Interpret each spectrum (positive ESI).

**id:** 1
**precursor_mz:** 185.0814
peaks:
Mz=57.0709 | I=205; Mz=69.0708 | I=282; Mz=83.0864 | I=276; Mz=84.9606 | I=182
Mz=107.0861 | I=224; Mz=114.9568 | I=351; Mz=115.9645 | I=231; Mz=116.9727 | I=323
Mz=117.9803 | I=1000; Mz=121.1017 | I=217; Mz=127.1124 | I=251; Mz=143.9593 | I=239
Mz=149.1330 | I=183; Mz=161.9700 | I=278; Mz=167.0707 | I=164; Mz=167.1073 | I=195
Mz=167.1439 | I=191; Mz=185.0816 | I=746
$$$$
Best ion formula, uncertain: C9H13O4+. tR 954 s.

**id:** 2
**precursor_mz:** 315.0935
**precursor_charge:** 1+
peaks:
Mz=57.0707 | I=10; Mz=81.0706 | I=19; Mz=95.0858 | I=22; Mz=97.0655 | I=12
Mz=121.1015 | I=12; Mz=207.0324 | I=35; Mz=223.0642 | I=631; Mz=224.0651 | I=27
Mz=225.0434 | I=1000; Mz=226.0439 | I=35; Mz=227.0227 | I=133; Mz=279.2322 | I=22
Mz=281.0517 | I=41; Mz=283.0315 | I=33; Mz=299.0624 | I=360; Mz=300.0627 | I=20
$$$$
Reads as siloxane background ion. (p = 0.95). tR 993 s.

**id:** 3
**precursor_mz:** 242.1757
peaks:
Mz=57.0709 | I=665 | assignment=C4H9+; Mz=69.0707 | I=106 | assignment=C5H9+; Mz=71.0863 | I=410 | assignment=C5H11+; Mz=83.0864 | I=285 | assignment=C6H11+
Mz=85.1020 | I=336 | assignment=C6H13+; Mz=95.0861 | I=135 | assignment=C7H11+; Mz=97.1017 | I=120 | assignment=C7H13+; Mz=109.1016 | I=128 | assignment=C8H13+
Mz=113.0602 | I=238 | assignment=C6H9O2+; Mz=121.1018 | I=268 | assignment=C9H13+; Mz=123.1173 | I=243 | assignment=C9H15+; Mz=149.0967 | I=319 | assignment=C10H13O+
Mz=151.0754 | I=134; Mz=169.0863 | I=301 | assignment=C9H13O3+; Mz=179.1444 | I=102 | assignment=C12H19O+; Mz=185.0810 | I=612
Mz=186.0849 | I=1000; Mz=225.1487 | I=107
$$$$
C13H24NO3+; most likely C13H20O3 as [M+NH4]+. No structure assigned. (p = 0.91). tR 956 s.

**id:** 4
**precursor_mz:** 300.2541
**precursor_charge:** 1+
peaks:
Mz=57.0708 | I=84 | assignment=C4H9+; Mz=69.0708 | I=165 | assignment=C5H9+; Mz=71.0865 | I=70 | assignment=C5H11+; Mz=81.0706 | I=185 | assignment=C6H9+
Mz=83.0866 | I=91 | assignment=C6H11+; Mz=95.0864 | I=395 | assignment=C7H11+; Mz=97.1020 | I=82 | assignment=C7H13+; Mz=107.0867 | I=72 | assignment=C8H11+
Mz=109.1017 | I=1000 | assignment=C8H13+; Mz=121.1016 | I=209 | assignment=C9H13+; Mz=123.0811 | I=170 | assignment=C8H11O+; Mz=123.1176 | I=81 | assignment=C9H15+
Mz=127.1122 | I=357 | assignment=C8H15O+; Mz=133.0860 | I=66; Mz=135.1172 | I=77 | assignment=C10H15+; Mz=155.1067 | I=95 | assignment=C9H15O2+
Mz=283.2644 | I=186; Mz=285.0098 | I=91
$$$$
C17H34NO3+; most likely C17H30O3 as [M+NH4]+. No structure assigned. (p = 0.86). tR 945 s.

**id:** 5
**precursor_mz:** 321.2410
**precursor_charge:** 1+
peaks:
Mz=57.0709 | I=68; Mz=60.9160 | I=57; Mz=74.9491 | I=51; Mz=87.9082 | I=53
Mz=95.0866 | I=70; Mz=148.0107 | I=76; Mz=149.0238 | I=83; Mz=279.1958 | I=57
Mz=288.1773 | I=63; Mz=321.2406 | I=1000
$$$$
C18H34NaO3+; most likely C18H34O3 as [M+Na]+. No structure assigned. tR 984 s.

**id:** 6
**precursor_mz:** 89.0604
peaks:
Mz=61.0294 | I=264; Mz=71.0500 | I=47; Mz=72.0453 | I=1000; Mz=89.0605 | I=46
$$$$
C4H9O2+; most likely C4H8O2 as [M+H]+. No structure assigned. Some main peaks are unassigned, so the spectrum may be mixed. tR 926 s.

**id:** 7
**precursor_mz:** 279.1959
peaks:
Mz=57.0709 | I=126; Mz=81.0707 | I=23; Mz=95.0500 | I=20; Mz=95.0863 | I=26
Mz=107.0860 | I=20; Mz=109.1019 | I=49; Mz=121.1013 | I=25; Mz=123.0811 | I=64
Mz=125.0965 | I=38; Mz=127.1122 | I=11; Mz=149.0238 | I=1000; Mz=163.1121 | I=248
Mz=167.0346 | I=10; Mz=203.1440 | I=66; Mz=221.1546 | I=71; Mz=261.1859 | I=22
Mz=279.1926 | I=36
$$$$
Ion formula C17H27O3+; adduct and structure open. tR 952 s.

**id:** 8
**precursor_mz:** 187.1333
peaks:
Mz=67.0551 | I=330 | assignment=C5H7+; Mz=81.0706 | I=298 | assignment=C6H9+; Mz=95.0862 | I=251 | assignment=C7H11+; Mz=109.0654 | I=494 | assignment=C7H9O+
Mz=109.1018 | I=635 | assignment=C8H13+; Mz=116.9523 | I=301; Mz=117.9601 | I=235; Mz=118.9675 | I=294
Mz=119.9756 | I=1000; Mz=123.0809 | I=186 | assignment=C8H11O+; Mz=123.1176 | I=216 | assignment=C9H15+; Mz=125.0967 | I=116 | assignment=C8H13O+
Mz=127.0756 | I=244 | assignment=C7H11O2+; Mz=145.9550 | I=226; Mz=155.1074 | I=175 | assignment=C9H15O2+; Mz=163.9654 | I=315
Mz=169.0862 | I=162; Mz=173.1180 | I=210 | assignment=C9H17O3+
$$$$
C10H19O3+; most likely C10H18O3 as [M+H]+. No structure assigned. (p = 0.93). tR 932 s.

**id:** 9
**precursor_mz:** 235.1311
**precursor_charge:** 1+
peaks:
Mz=57.0708 | I=246 | assignment=C4H9+; Mz=69.0709 | I=75 | assignment=C5H9+; Mz=93.0704 | I=70 | assignment=C7H9+; Mz=95.0862 | I=223 | assignment=C7H11+
Mz=101.0603 | I=129 | assignment=C5H9O2+; Mz=109.1015 | I=205 | assignment=C8H13+; Mz=121.1017 | I=81 | assignment=C9H13+; Mz=123.0431 | I=91 | assignment=C5H8NaO2+
Mz=123.0807 | I=75 | assignment=C8H11O+; Mz=133.1015 | I=111 | assignment=C10H13+; Mz=147.1167 | I=83; Mz=163.0733 | I=193 | assignment=C8H12NaO2+
Mz=174.0848 | I=69; Mz=175.1490 | I=120; Mz=179.1068 | I=300 | assignment=C11H15O2+; Mz=217.1954 | I=321
Mz=218.1112 | I=242; Mz=235.1320 | I=1000 | assignment=precursor
$$$$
Best ion formula, uncertain: C12H20NaO3+. (p = 0.51). tR 956 s.

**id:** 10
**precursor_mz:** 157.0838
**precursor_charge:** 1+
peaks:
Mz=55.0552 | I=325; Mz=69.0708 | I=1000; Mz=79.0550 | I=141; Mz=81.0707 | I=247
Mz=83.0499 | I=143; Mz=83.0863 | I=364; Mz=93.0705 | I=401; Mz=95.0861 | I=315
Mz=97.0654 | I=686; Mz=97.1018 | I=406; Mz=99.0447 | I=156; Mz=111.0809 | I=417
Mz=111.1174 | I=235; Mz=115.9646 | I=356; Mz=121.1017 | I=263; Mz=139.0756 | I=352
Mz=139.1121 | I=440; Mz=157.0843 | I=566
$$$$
Ion formula C6H14NaO3+; adduct and structure open. Another ion of the same compound would help confirm this. tR 984 s.

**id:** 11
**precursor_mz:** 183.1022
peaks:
Mz=57.0709 | I=191 | assignment=C4H9+; Mz=67.0552 | I=166 | assignment=C5H7+; Mz=81.0707 | I=288 | assignment=C6H9+; Mz=95.0862 | I=532 | assignment=C7H11+
Mz=105.0341 | I=638 | assignment=C7H5O+; Mz=107.0861 | I=165 | assignment=C8H11+; Mz=109.0654 | I=158 | assignment=C7H9O+; Mz=109.1016 | I=323 | assignment=C8H13+
Mz=113.9643 | I=1000; Mz=121.0652 | I=174 | assignment=C8H9O+; Mz=123.0810 | I=757 | assignment=C8H11O+; Mz=123.1173 | I=270
Mz=131.9744 | I=187; Mz=137.0959 | I=215; Mz=141.9590 | I=448; Mz=159.9695 | I=290
Mz=165.0914 | I=277 | assignment=C10H13O2+; Mz=183.1026 | I=234 | assignment=precursor
$$$$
C10H15O3+; most likely C10H14O3 as [M+H]+. No structure assigned. (p = 0.97). tR 971 s.

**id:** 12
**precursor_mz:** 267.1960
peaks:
Mz=69.0707 | I=78 | assignment=C5H9+; Mz=81.0707 | I=161 | assignment=C6H9+; Mz=83.0862 | I=91 | assignment=C6H11+; Mz=95.0863 | I=221 | assignment=C7H11+
Mz=98.9848 | I=1000; Mz=107.0861 | I=73 | assignment=C8H11+; Mz=109.0654 | I=251 | assignment=C7H9O+; Mz=109.1017 | I=188 | assignment=C8H13+
Mz=113.0604 | I=99 | assignment=C6H9O2+; Mz=121.1017 | I=141 | assignment=C9H13+; Mz=123.0812 | I=189 | assignment=C8H11O+; Mz=123.1172 | I=87 | assignment=C9H15+
Mz=133.1016 | I=90 | assignment=C10H13+; Mz=135.1172 | I=69 | assignment=C10H15+; Mz=169.0863 | I=262 | assignment=C9H13O3+; Mz=189.1272 | I=69
Mz=249.1856 | I=311 | assignment=C16H25O2+; Mz=267.1959 | I=208 | assignment=precursor
$$$$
C16H27O3+; most likely C16H26O3 as [M+H]+. No structure assigned. (p = 0.84). tR 924 s.

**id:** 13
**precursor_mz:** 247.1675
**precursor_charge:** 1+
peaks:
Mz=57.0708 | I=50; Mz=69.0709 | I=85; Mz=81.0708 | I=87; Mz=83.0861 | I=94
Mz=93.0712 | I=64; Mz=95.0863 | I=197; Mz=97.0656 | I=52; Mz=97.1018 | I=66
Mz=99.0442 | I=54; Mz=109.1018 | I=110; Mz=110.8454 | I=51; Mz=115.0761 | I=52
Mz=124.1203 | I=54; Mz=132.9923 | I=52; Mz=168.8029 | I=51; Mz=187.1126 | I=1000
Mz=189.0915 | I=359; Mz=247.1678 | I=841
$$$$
Ion formula C14H24NaO2+; adduct and structure open. Another ion of the same compound would help confirm this. Some main peaks are unassigned, so the spectrum may be mixed. tR 968 s.

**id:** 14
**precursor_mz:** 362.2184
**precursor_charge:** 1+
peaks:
Mz=55.0551 | I=177 | assignment=C4H7+; Mz=57.0345 | I=196 | assignment=C3H5O+; Mz=67.0549 | I=184 | assignment=C5H7+; Mz=69.0708 | I=196 | assignment=C5H9+
Mz=71.0500 | I=292 | assignment=C4H7O+; Mz=81.0709 | I=90 | assignment=C6H9+; Mz=85.0653 | I=234 | assignment=C5H9O+; Mz=93.0706 | I=90 | assignment=C7H9+
Mz=95.0166 | I=203; Mz=95.0861 | I=110 | assignment=C7H11+; Mz=97.0655 | I=746 | assignment=C6H9O+; Mz=99.0446 | I=1000 | assignment=C5H7O2+
Mz=101.0600 | I=326 | assignment=C5H9O2+; Mz=111.0810 | I=257 | assignment=C7H11O+; Mz=115.0757 | I=169 | assignment=C6H11O2+; Mz=123.0807 | I=214 | assignment=C8H11O+
Mz=251.0469 | I=628; Mz=327.2723 | I=110
$$$$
C17H32NO7+; most likely C17H28O7 as [M+NH4]+. No structure assigned. (p = 0.81). tR 950 s.

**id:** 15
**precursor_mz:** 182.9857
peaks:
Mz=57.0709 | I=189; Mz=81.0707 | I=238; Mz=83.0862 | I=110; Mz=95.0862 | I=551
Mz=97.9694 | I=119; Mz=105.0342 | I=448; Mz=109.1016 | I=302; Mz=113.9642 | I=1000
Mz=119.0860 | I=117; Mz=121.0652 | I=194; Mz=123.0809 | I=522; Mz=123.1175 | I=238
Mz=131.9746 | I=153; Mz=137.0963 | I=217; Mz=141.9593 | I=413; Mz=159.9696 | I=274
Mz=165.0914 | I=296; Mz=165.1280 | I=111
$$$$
Unknown. tR 960 s.

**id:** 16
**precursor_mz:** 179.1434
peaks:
Mz=57.0709 | I=191 | assignment=C4H9+; Mz=59.0501 | I=953 | assignment=C3H7O+; Mz=81.0705 | I=141 | assignment=C6H9+; Mz=89.0604 | I=223
Mz=95.0860 | I=532 | assignment=C7H11+; Mz=105.0702 | I=138 | assignment=C8H9+; Mz=107.0706 | I=189; Mz=107.0856 | I=120 | assignment=C8H11+
Mz=109.1015 | I=202 | assignment=C8H13+; Mz=119.0858 | I=877 | assignment=C9H11+; Mz=121.0653 | I=447 | assignment=C8H9O+; Mz=121.1014 | I=593 | assignment=C9H13+
Mz=133.1012 | I=163 | assignment=C10H13+; Mz=137.0965 | I=408 | assignment=C9H13O+; Mz=161.0601 | I=199; Mz=161.0965 | I=1000
Mz=161.1328 | I=534 | assignment=C12H17+; Mz=179.1427 | I=776 | assignment=precursor
$$$$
Ion formula C12H19O+; adduct and structure open. (p = 0.91). tR 984 s.

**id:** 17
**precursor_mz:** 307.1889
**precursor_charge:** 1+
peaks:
Mz=59.0500 | I=93 | assignment=C3H7O+; Mz=65.0832 | I=34; Mz=69.0707 | I=45 | assignment=C5H9+; Mz=71.0862 | I=41 | assignment=C5H11+
Mz=95.0862 | I=48 | assignment=C7H11+; Mz=97.0651 | I=62 | assignment=C6H9O+; Mz=107.0858 | I=51 | assignment=C8H11+; Mz=123.0806 | I=85 | assignment=C8H11O+
Mz=139.1122 | I=42 | assignment=C9H15O+; Mz=159.1160 | I=44; Mz=179.1065 | I=58; Mz=247.1677 | I=187 | assignment=C14H24NaO2+
Mz=299.8016 | I=45; Mz=307.1889 | I=1000 | assignment=precursor
$$$$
Best ion formula, uncertain: C16H28NaO4+. (p = 0.83). tR 948 s.

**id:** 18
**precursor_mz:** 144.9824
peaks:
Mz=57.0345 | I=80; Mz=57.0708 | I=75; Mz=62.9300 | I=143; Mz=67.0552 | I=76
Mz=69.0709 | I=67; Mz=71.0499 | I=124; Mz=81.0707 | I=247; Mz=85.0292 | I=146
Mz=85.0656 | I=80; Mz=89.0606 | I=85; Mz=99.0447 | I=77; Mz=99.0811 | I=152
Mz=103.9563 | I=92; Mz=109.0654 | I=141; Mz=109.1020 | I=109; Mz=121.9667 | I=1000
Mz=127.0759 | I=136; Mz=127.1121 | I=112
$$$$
Not annotated. tR 938 s.

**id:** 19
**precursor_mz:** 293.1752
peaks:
Mz=81.0708 | I=19; Mz=93.0707 | I=18; Mz=95.0499 | I=21; Mz=95.0862 | I=27
Mz=101.0604 | I=25; Mz=109.0658 | I=18; Mz=109.1018 | I=26; Mz=113.0604 | I=107 | assignment=C6H9O2+
Mz=119.0859 | I=20; Mz=121.1019 | I=50 | assignment=C9H13+; Mz=123.0809 | I=1000 | assignment=C8H11O+; Mz=137.0964 | I=22
Mz=163.1124 | I=18; Mz=165.0918 | I=28; Mz=217.1229 | I=73 | assignment=C14H17O2+; Mz=235.1333 | I=569 | assignment=C14H19O3+
Mz=275.2013 | I=19; Mz=293.1730 | I=158 | assignment=precursor
$$$$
Best ion formula, uncertain: C17H25O4+. (p = 0.81). tR 940 s.

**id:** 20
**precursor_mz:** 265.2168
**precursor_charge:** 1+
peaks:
Mz=69.0709 | I=515 | assignment=C5H9+; Mz=81.0709 | I=252 | assignment=C6H9+; Mz=83.0862 | I=131 | assignment=C6H11+; Mz=95.0864 | I=390 | assignment=C7H11+
Mz=97.0653 | I=237 | assignment=C6H9O+; Mz=101.0603 | I=280 | assignment=C5H9O2+; Mz=109.0655 | I=306 | assignment=C7H9O+; Mz=109.1017 | I=472 | assignment=C8H13+
Mz=111.1175 | I=259 | assignment=C8H15+; Mz=121.1017 | I=208 | assignment=C9H13+; Mz=123.0811 | I=291 | assignment=C8H11O+; Mz=139.0757 | I=251 | assignment=C8H11O2+
Mz=151.1484 | I=328 | assignment=C11H19+; Mz=169.0862 | I=275; Mz=223.9774 | I=647; Mz=241.9887 | I=1000
Mz=256.0044 | I=273; Mz=265.2175 | I=228 | assignment=precursor
$$$$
C17H29O2+; most likely C17H28O2 as [M+H]+. No structure assigned. (p = 0.78). tR 991 s.

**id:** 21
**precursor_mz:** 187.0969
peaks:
Mz=57.0708 | I=199 | assignment=C4H9+; Mz=67.0552 | I=329 | assignment=C5H7+; Mz=71.0865 | I=200 | assignment=C5H11+; Mz=81.0707 | I=318 | assignment=C6H9+
Mz=95.0862 | I=340 | assignment=C7H11+; Mz=109.0653 | I=605 | assignment=C7H9O+; Mz=109.1018 | I=879 | assignment=C8H13+; Mz=116.9522 | I=300
Mz=118.9678 | I=272; Mz=119.9757 | I=1000; Mz=123.0809 | I=206 | assignment=C8H11O+; Mz=123.1174 | I=317
Mz=127.0756 | I=284 | assignment=C7H11O2+; Mz=145.9548 | I=172; Mz=163.9652 | I=258; Mz=169.0865 | I=157 | assignment=C9H13O3+
Mz=169.1590 | I=226; Mz=173.1176 | I=155
$$$$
C9H15O4+; most likely C9H14O4 as [M+H]+. No structure assigned. (p = 0.89). tR 924 s.

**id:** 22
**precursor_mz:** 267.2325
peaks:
Mz=57.0708 | I=146 | assignment=C4H9+; Mz=69.0708 | I=190 | assignment=C5H9+; Mz=81.0705 | I=352 | assignment=C6H9+; Mz=83.0864 | I=232 | assignment=C6H11+
Mz=85.0655 | I=135 | assignment=C5H9O+; Mz=95.0863 | I=555 | assignment=C7H11+; Mz=97.1021 | I=216 | assignment=C7H13+; Mz=98.9848 | I=657
Mz=107.0862 | I=265 | assignment=C8H11+; Mz=109.1018 | I=1000 | assignment=C8H13+; Mz=119.0859 | I=135 | assignment=C9H11+; Mz=121.1017 | I=260 | assignment=C9H13+
Mz=123.0809 | I=140 | assignment=C8H11O+; Mz=123.1174 | I=438 | assignment=C9H15+; Mz=135.1173 | I=341 | assignment=C10H15+; Mz=169.0860 | I=137
Mz=191.1806 | I=251 | assignment=C14H23+; Mz=249.1854 | I=177
$$$$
C17H31O2+; most likely C17H30O2 as [M+H]+. No structure assigned. (p = 0.79). tR 974 s.

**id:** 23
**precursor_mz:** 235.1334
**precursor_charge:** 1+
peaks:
Mz=57.0708 | I=76 | assignment=C4H9+; Mz=95.0862 | I=69 | assignment=C7H11+; Mz=101.0603 | I=27 | assignment=C5H9O2+; Mz=109.1017 | I=43 | assignment=C8H13+
Mz=119.0859 | I=24 | assignment=C9H11+; Mz=121.1017 | I=26 | assignment=C9H13+; Mz=123.0807 | I=41 | assignment=C8H11O+; Mz=147.1168 | I=26 | assignment=C11H15+
Mz=151.0760 | I=80 | assignment=C9H11O2+; Mz=161.0604 | I=42 | assignment=C10H9O2+; Mz=175.1124 | I=58 | assignment=C12H15O+; Mz=175.1496 | I=30
Mz=179.0708 | I=41 | assignment=C10H11O3+; Mz=179.1064 | I=99; Mz=193.0869 | I=45 | assignment=C11H13O3+; Mz=217.1243 | I=75 | assignment=C14H17O2+
Mz=217.1955 | I=83; Mz=235.1332 | I=1000 | assignment=precursor
$$$$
Ion formula C14H19O3+; adduct and structure open. (p = 0.99). tR 935 s.

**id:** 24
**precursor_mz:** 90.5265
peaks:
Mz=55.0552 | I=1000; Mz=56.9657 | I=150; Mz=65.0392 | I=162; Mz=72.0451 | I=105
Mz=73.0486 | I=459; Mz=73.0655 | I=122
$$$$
No confident match or formula. tR 948 s.

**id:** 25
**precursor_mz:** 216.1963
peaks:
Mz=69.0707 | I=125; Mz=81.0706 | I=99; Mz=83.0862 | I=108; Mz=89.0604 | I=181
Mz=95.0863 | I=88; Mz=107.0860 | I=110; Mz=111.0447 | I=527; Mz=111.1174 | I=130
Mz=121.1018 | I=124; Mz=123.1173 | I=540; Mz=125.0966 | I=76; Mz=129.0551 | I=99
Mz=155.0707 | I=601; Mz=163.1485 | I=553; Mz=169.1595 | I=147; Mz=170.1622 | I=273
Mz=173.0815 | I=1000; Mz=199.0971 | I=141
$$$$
C12H26NO2+; most likely C12H22O2 as [M+NH4]+. No structure assigned. tR 952 s.

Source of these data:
Source given for the study: C57BL/6
MS platform: Q-Exactive
Study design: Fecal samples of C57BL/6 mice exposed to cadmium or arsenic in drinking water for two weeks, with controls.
Sample metadata: method: nanoLC Q-Exactive positive DDA
Study: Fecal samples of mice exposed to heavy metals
